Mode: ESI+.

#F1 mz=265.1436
- 107.0855 = 206 C8H11+
- 111.0440 = 147 C6H7O2+
- 139.0390 = 159 C7H7O3+
- 145.1012 = 136 C11H13+
- 159.1169 = 181 C12H15+
- 161.0961 = 173 C11H13O+
- 164.0706 = 429
- 173.0960 = 150 C12H13O+ loss of C3H8O3
- 177.1272 = 145 C12H17O+ loss of C3H4O3
- 187.1116 = 195 C13H15O+ loss of C2H6O3
- 191.1065 = 145 C12H15O2+ loss of C3H6O2
- 205.1223 = 290 C13H17O2+ loss of C2H4O2
- 219.1021 = 138 C13H15O3+ loss of C2H6O
- 219.1378 = 305 C14H19O2+ loss of CH2O2
- 223.1329 = 198 C13H19O3+ loss of C2H2O
- 247.0962 = 345
- 247.1326 = 348 C15H19O3+ loss of H2O
- 265.1430 = 999 C15H21O4+ (precursor)
Assignment: Composition C15H21O4+; not identified further. Eluted at 6.0 min.
Ranked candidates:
  45% artemisinin, CC1CCC2C(C)C(=O)OC3OC4(C)CCC1C32OO4 as [M+H-H2O]+
  19% CC(C(=O)O)=C1CCC2(C)CCC(=O)C(C)C2C1=O as [M+H]+
  6% CC1=C2CC3OC3(C)CCC3OC3(C)CC2OC1=O as [M+H]+
  30% other

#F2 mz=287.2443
- 86.0601 = 162 C4H8NO+
- 100.1120 = 41 C6H14N+
- 107.0855 = 32
- 111.1168 = 45 C8H15+
- 112.0756 = 32
- 128.0817 = 999 C5H10N3O+
- 128.1432 = 63 C8H18N+
- 135.0440 = 72 C8H7O2+
- 196.1694 = 547 C12H22NO+ loss of C2H9N3O
- 201.0908 = 37
- 213.0908 = 83
- 227.1425 = 41
- 228.1958 = 253 C13H26NO2+ loss of CH5N3
- 231.1014 = 208
- 238.1913 = 215 C13H24N3O+ loss of CH7NO
- 269.1262 = 32
- 269.1541 = 108
- 287.2442 = 647 C14H31N4O2+ (precursor)
Assignment: Likely formula C14H30N4O2 ([M+H]+, ion C14H31N4O2+). Eluted at 6.0 min.

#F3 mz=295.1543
- 91.0542 = 376 C7H7+
- 107.0855 = 262 C8H11+
- 109.0647 = 210 C7H9O+
- 117.0698 = 358 C9H9+
- 119.0855 = 211 C9H11+
- 127.0390 = 230 C6H7O3+
- 148.1120 = 658
- 161.0961 = 342 C11H13O+
- 193.0857 = 223 C11H13O3+
- 217.1225 = 352 C14H17O2+ loss of C2H6O3
- 221.1163 = 239 C13H17O3+ loss of C3H6O2
- 231.1380 = 245 C15H19O2+ loss of CH2O2 + H2O
- 235.1329 = 301 C14H19O3+ loss of C2H4O2
- 245.1173 = 233 C15H17O3+ loss of CH6O2
- 259.1329 = 254 C16H19O3+ loss of 2 H2O
- 263.1278 = 325 C15H19O4+ loss of CH4O
- 277.1433 = 515 C16H21O4+ loss of H2O
- 295.1528 = 999 C16H23O5+ (precursor)
Assignment: Likely formula C16H22O5 ([M+H]+, ion C16H23O5+). Eluted at 6.8 min.

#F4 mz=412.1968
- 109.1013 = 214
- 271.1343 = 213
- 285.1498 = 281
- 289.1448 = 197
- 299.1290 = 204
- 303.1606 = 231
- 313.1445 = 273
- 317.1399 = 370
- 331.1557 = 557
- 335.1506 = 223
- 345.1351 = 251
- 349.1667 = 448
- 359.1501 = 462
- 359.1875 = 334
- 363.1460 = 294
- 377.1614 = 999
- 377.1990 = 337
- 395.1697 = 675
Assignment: Composition C20H30NO8+; not identified further. A better scan would help confirm this. Eluted at 6.4 min.

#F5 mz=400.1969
- 204.1747 = 639 C14H22N+
- 245.1166 = 194
- 259.1324 = 270 C16H19O3+
- 273.1482 = 203 C17H21O3+
- 277.1432 = 195 C16H21O4+
- 287.1273 = 247 C17H19O4+
- 301.1432 = 298 C18H21O4+ loss of CH9NO4
- 305.1379 = 347 C17H21O5+ loss of C2H9NO3
- 319.1537 = 589 C18H23O5+ loss of CH7NO3
- 333.1328 = 257 C18H21O6+ loss of CH9NO2
- 337.1644 = 361 C18H25O6+ loss of CH5NO2
- 347.1485 = 500 C19H23O6+ loss of 2 H2O + NH3
- 347.1859 = 283
- 351.1436 = 336 C18H23O7+ loss of CH7NO
- 353.7885 = 287
- 365.1592 = 999 C19H25O7+ loss of H2O + NH3
- 368.8119 = 365
- 383.1710 = 464 C19H27O8+ loss of NH3
Assignment: Composition C19H30NO8+; not identified further. A better scan would help confirm this. Eluted at 6.2 min.

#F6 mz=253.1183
- 105.0699 = 39 C8H9+
- 107.0855 = 38 C8H11+
- 119.0855 = 39 C9H11+
- 123.0804 = 45 C8H11O+
- 133.1011 = 40 C10H13+
- 151.0755 = 40 C9H11O2+
- 161.0710 = 273 C9H9N2O+ loss of C3H8O3
- 175.1117 = 39
- 189.0659 = 56 C10H9N2O2+ loss of C2H8O2
- 189.1273 = 36
- 193.0974 = 82 C10H13N2O2+ loss of C2H4O2
- 193.1225 = 90
- 194.1049 = 80 C10H14N2O2+•
- 195.1017 = 37 C11H15O3+ loss of CH2N2O
- 217.1224 = 43
- 221.0929 = 194 C11H13N2O3+ loss of CH4O
- 235.1327 = 121
- 253.1188 = 999 C12H17N2O4+ (precursor)
Assignment: Likely formula C12H16N2O4 ([M+H]+, ion C12H17N2O4+). Eluted at 5.7 min.

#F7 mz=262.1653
- 93.0699 = 56 C7H9+
- 107.0855 = 30
- 109.0648 = 235 C7H9O+
- 111.0804 = 92 C7H11O+
- 125.0960 = 35
- 127.0752 = 81 C7H11O2+
- 135.0803 = 40 C9H11O+
- 139.0752 = 22
- 153.0910 = 110 C9H13O2+
- 155.0701 = 999
- 163.0752 = 134 C10H11O2+ loss of C2H13NO3
- 171.1015 = 101 C9H15O3+ loss of C3H9NO2
- 195.1014 = 75 C11H15O3+ loss of CH9NO2
- 213.1120 = 428 C11H17O4+ loss of CH7NO
Assignment: Likely formula C12H20O5 ([M+NH4]+, ion C12H24NO5+). Eluted at 6.5 min.

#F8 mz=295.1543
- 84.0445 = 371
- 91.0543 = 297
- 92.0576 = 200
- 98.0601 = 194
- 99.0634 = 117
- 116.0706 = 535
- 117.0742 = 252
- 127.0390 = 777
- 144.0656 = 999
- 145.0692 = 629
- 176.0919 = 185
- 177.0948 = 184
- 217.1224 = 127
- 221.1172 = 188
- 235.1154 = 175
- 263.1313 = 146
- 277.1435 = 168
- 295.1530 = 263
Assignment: Best ion formula, uncertain: C16H23O5+. Some main peaks are unassigned, so the spectrum may be mixed. Eluted at 6.6 min.

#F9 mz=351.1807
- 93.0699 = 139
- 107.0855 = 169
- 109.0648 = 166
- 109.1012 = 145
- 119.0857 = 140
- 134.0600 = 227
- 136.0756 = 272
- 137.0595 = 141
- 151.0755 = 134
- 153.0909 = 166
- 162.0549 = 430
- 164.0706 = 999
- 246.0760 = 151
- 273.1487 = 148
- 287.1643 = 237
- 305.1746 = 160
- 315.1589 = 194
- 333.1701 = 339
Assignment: Neutral losses: H2O to 333.1701, 2 H2O to 315.1589, CH2O2 to 305.1746, CH2O2 + H2O to 287.1643. By mass alone: 151.0755 C9H11O2+, 136.0756 C8H10NO+, 119.0857 C9H11+, 109.1012 C8H13+, 109.0648 C7H9O+, 107.0855 C8H11+, 93.0699 C7H9+. No confident formula. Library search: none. Eluted at 6.7 min.

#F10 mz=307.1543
- 109.0649 = 171 C7H9O+
- 109.1013 = 218 C8H13+
- 145.1013 = 159 C11H13+
- 151.0755 = 298 C9H11O2+
- 153.0911 = 178 C9H13O2+
- 159.1169 = 164 C12H15+
- 173.0961 = 171 C12H13O+
- 195.1015 = 160 C11H15O3+
- 201.1276 = 165 C14H17O+
- 229.1220 = 194 C15H17O2+ loss of C2H6O3
- 233.0811 = 229 C13H13O4+ loss of C4H10O
- 243.1376 = 164 C16H19O2+ loss of CH2O2 + H2O
- 247.1321 = 161 C15H19O3+ loss of C2H4O2
- 261.1494 = 158 C16H21O3+ loss of CH2O2
- 271.1331 = 165 C17H19O3+ loss of 2 H2O
- 289.1440 = 302 C17H21O4+ loss of H2O
- 289.1799 = 255
- 307.1543 = 999 C17H23O5+ (precursor)
Assignment: Likely formula C17H22O5 ([M+H]+, ion C17H23O5+). Eluted at 6.4 min.

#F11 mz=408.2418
- 83.0857 = 93 C6H11+
- 87.0264 = 66 C4H7S+
- 109.1013 = 640 C8H13+
- 114.0550 = 70 C5H8NO2+
- 127.1117 = 340 C8H15O+
- 146.0270 = 859 C5H8NO2S+
- 159.0838 = 72 C8H15OS+
- 177.0943 = 99 C8H17O2S+
- 216.1054 = 204 C10H18NO2S+
- 230.1388 = 39
- 245.1200 = 54 C12H21O3S+
- 262.1109 = 999 C11H20NO4S+
- 263.1309 = 88 C12H23O4S+
- 274.1469 = 46 C13H24NO3S+
- 373.1648 = 57
- 390.2362 = 57
- 391.1760 = 57
- 408.2373 = 122 C19H38NO6S+ (precursor)
Assignment: Likely formula C19H37NO6S ([M+H]+, ion C19H38NO6S+). Eluted at 6.5 min.

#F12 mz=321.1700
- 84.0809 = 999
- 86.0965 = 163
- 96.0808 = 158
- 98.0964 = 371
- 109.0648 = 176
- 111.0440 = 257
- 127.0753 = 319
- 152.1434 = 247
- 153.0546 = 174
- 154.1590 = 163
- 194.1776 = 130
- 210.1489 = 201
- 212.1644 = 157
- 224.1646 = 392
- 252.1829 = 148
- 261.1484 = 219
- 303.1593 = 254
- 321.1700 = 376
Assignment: Neutral losses: H2O to 303.1593, C2H4O2 to 261.1484. By mass alone: 154.1590 C10H20N+, 153.0546 C8H9O3+, 152.1434 C10H18N+, 127.0753 C7H11O2+, 111.0440 C6H7O2+, 109.0648 C7H9O+, 98.0964 C6H12N+, 96.0808 C6H10N+, 86.0965 C5H12N+, 84.0809 C5H10N+. No confident formula. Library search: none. Eluted at 6.3 min.

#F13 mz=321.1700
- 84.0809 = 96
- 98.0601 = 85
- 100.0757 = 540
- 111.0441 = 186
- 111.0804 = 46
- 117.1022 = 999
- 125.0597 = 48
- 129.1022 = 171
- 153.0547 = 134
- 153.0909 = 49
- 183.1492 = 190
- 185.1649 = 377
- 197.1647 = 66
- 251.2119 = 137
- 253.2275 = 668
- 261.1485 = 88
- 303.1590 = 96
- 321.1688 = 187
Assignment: By mass alone: 153.0547 C8H9O3+, 129.1022 C6H13N2O+, 117.1022 C5H13N2O+, 111.0441 C6H7O2+, 100.0757 C5H10NO+, 98.0601 C5H8NO+, 84.0809 C5H10N+. No confident formula. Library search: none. Eluted at 6.6 min.

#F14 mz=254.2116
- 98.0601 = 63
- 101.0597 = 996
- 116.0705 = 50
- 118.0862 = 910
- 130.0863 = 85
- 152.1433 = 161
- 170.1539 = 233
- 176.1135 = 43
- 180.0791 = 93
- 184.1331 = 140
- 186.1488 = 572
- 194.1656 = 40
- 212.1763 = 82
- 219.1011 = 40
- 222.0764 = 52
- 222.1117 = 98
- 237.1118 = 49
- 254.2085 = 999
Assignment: Neutral losses: C5H8 to 186.1488. Formula candidates: C15H28NO2+, score 0.70. Assuming C15H28NO2+: fragment formulas: 186.1488 C10H20NO2+, 184.1331 C10H18NO2+, 170.1539 C10H20NO+, 152.1433 C10H18N+, 130.0863 C6H12NO2+, 118.0862 C5H12NO2+, 116.0705 C5H10NO2+, 101.0597 C5H9O2+, 98.0601 C5H8NO+. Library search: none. Eluted at 5.9 min.

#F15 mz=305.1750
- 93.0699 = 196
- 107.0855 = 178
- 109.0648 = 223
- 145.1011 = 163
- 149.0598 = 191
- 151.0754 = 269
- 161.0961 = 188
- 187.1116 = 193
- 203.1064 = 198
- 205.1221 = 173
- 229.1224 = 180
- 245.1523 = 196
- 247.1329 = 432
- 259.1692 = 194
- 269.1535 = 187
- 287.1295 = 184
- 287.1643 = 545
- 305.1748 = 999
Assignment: Neutral losses: H2O to 287.1643, 2 H2O to 269.1535, CH2O2 to 259.1692. By mass alone: 151.0754 C9H11O2+, 145.1011 C11H13+, 109.0648 C7H9O+, 107.0855 C8H11+, 93.0699 C7H9+. No confident formula. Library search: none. Eluted at 6.4 min.

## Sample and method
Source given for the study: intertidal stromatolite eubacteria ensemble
Instrument: Q Exactive
Setting: marine water
Material: pool water (dissolved organic matter)
Method: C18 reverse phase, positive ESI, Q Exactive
Site: S9
Extract: methanol (100%)
Project: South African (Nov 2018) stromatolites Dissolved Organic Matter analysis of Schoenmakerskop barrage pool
